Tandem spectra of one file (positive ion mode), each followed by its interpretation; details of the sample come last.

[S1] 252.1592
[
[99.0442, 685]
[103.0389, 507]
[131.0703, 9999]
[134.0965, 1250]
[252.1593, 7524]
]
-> Ion C14H22NO3+, likely [M+H]+ of C14H21NO3; structure open. Confidence 0.71. RT = 2.2 min.
Peak assignments: 99.0442: C5H7O2+; 103.0389: C4H7O3+; 131.0703: C6H11O3+; 134.0965: C9H12N+; 252.1593: C14H22NO3+ precursor

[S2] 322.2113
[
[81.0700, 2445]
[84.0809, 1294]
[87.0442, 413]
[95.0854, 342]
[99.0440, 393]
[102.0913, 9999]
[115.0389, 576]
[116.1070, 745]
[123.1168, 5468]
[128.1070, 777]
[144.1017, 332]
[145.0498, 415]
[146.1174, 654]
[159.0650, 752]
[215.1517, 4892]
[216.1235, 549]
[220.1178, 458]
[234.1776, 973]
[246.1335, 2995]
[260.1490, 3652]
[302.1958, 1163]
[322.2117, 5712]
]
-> By mass alone: 123.1168 C9H15+, 115.0389 C5H7O3+, 84.0809 C5H10N+, 81.0700 C6H9+. Formula: undetermined. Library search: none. RT = 2.3 min

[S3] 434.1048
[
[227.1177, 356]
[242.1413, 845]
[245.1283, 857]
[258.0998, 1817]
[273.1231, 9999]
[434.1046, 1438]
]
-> Tentative formulas, best first: C16H24N3O7S2+ (score 0.21, explains 100%). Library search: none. RT = 2.5 min

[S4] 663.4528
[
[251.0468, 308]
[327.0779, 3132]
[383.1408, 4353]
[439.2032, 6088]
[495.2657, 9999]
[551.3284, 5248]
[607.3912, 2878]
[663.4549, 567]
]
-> [M+H]+ of C42H63O4P, probably Tris(2,4-di-tert-butylphenyl)phosphate, CC(C)(C)c1ccc(OP(=O)(Oc2ccc(C(C)(C)C)cc2C(C)(C)C)Oc2ccc(C(C)(C)C)cc2C(C)(C)C)c(C(C)(C)C)c1. Confidence 0.77. RT = 7.7 min.
Peak assignments: 327.0779: C18H16O4P+; 383.1408: C22H24O4P+; 439.2032: C26H32O4P+; 495.2657: C30H40O4P+; 551.3284: C34H48O4P+; 607.3912: C38H56O4P+ (loss of C4H8); 663.4549: C42H64O4P+ precursor
Chance of each structure for C42H63O4P [M+H]+: Tris(2,4-di-tert-butylphenyl)phosphate, CC(C)(C)c1ccc(OP(=O)(Oc2ccc(C(C)(C)C)cc2C(C)(C)C)Oc2ccc(C(C)(C)C)cc2C(C)(C)C)c(C(C)(C)C)c1 77%; tris(3,5-ditert-butylphenyl) phosphate, CC(C)(C)c1cc(OP(=O)(Oc2cc(C(C)(C)C)cc(C(C)(C)C)c2)Oc2cc(C(C)(C)C)cc(C(C)(C)C)c2)cc(C(C)(C)C)c1 4%; not listed 19%

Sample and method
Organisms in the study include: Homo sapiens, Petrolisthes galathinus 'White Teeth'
Mass spectrometer: Q Exactive
Study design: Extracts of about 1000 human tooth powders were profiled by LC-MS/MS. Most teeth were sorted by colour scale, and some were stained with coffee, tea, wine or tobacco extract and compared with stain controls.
Extract: methanol-water (1:1)
Method: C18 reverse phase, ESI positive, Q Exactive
Study: phase2 1000 teeth
Tags: Teeth, Stains
Accession: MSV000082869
